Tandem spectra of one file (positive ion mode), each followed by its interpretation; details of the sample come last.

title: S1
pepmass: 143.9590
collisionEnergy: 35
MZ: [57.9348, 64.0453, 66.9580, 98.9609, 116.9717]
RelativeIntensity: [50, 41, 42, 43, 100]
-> Reads as inorganic or metal-containing ion. Elutes at 7.3 min.

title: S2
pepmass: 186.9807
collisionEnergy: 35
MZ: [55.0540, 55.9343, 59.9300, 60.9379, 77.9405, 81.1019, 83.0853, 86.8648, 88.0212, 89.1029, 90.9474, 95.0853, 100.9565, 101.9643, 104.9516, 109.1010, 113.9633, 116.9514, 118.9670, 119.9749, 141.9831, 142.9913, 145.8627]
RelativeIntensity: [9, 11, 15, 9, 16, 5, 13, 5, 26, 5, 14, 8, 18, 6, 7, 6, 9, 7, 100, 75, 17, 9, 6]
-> Reads as inorganic or metal-containing ion. Elutes at 7.3 min.

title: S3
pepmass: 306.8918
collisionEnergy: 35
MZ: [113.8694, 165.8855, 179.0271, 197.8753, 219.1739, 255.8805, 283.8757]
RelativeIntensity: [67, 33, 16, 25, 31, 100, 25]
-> Reads as inorganic or metal-containing ion. Elutes at 7.3 min.

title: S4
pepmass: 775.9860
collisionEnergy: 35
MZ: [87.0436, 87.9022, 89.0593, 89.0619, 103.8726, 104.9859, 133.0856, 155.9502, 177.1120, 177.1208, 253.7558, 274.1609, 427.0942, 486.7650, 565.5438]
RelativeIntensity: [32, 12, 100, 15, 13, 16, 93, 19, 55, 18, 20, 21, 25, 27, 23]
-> Formula: undetermined. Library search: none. The spectrum may be mixed. Elutes at 7.3 min.

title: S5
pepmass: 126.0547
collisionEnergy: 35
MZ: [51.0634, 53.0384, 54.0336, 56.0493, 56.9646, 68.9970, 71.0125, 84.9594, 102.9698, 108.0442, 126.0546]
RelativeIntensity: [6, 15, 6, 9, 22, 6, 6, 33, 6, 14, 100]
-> Ion C6H8NO2+, likely [M+H]+ of C6H7NO2; structure open. Elutes at 7.3 min.

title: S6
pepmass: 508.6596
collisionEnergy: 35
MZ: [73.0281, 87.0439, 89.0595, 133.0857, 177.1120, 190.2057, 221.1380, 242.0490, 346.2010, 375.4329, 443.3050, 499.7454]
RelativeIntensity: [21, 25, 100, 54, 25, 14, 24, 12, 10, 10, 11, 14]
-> Formula: undetermined. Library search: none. The spectrum may be mixed. Elutes at 7.3 min.

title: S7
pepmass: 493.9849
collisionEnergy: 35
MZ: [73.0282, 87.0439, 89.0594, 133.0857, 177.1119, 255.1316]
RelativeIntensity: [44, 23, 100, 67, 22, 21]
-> Formula: undetermined. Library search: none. The spectrum may be mixed. Elutes at 7.3 min.

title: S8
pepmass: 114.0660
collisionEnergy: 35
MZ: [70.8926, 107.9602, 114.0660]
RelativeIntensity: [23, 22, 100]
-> Ion formula C4H8N3O+; adduct and structure open. This scan alone may not settle the call. Elutes at 7.3 min.

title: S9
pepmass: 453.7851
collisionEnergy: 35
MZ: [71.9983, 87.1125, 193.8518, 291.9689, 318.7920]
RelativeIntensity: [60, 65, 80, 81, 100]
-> Reads as inorganic or metal-containing ion. The spectrum may be mixed. Elutes at 7.3 min.

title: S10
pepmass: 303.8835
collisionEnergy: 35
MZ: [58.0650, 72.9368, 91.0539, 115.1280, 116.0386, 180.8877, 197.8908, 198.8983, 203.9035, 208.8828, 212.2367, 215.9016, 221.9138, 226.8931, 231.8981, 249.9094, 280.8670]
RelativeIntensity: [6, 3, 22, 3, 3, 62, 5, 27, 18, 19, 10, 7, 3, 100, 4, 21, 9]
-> Reads as inorganic or metal-containing ion. Elutes at 7.3 min.

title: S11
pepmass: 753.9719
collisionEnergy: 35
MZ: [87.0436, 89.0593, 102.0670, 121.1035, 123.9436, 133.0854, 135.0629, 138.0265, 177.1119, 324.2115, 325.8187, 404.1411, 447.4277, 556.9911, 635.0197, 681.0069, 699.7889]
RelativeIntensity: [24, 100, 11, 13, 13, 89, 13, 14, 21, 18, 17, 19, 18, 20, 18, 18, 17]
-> Formula: undetermined. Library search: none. The spectrum may be mixed. Elutes at 7.3 min.

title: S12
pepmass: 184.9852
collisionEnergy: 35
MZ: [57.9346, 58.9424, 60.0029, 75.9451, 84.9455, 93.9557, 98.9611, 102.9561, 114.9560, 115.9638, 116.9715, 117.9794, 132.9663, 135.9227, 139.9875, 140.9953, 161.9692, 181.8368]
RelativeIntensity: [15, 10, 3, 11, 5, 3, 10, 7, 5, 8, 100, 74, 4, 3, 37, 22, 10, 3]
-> Reads as inorganic or metal-containing ion. Elutes at 7.3 min.

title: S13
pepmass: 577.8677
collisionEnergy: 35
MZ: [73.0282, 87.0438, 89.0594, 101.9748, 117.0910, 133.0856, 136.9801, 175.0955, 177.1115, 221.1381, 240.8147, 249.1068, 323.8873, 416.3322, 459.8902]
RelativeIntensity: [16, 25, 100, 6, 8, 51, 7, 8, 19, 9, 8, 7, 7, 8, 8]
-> Formula: undetermined. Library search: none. The spectrum may be mixed. Elutes at 7.3 min.

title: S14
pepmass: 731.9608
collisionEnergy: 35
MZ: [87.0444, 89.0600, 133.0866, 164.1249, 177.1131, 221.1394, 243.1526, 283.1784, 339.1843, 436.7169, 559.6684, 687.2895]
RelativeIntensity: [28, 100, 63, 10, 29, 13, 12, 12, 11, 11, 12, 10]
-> Formula: undetermined. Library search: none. Elutes at 7.3 min.

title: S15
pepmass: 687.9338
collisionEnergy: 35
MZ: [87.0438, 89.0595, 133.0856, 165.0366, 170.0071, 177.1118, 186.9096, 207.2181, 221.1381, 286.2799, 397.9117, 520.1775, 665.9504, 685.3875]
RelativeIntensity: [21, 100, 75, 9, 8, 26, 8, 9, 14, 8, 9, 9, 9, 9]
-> Formula: undetermined. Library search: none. The spectrum may be mixed. Elutes at 7.3 min.

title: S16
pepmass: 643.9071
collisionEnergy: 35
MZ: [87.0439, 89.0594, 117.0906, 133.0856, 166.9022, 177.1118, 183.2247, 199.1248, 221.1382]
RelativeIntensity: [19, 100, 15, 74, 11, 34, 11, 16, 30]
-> Formula: undetermined. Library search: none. The spectrum may be mixed. Elutes at 7.3 min.

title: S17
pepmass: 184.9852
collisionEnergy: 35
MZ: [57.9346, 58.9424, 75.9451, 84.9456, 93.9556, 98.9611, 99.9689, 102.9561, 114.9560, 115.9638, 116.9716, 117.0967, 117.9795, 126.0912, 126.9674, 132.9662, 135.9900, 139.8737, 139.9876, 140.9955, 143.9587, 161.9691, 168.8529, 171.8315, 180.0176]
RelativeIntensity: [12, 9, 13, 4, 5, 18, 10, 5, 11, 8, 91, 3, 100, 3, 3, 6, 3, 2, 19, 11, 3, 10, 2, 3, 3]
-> Reads as inorganic or metal-containing ion. Elutes at 7.3 min.

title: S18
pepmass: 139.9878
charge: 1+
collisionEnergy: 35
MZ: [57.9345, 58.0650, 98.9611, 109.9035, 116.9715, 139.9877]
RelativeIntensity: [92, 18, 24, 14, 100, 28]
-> Reads as inorganic or metal-containing ion. Elutes at 7.3 min.

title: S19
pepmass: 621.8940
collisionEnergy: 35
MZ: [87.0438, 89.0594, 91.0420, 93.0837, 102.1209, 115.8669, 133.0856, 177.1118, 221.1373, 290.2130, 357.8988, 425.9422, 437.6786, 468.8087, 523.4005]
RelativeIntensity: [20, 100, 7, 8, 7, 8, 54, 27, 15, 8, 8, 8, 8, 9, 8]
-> Formula: undetermined. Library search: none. The spectrum may be mixed. Elutes at 7.3 min.

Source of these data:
Acquired on: Obitrap ID-X Tribrid
Run type: blank
Method: HILIC, positive ESI, metabolomics
Project: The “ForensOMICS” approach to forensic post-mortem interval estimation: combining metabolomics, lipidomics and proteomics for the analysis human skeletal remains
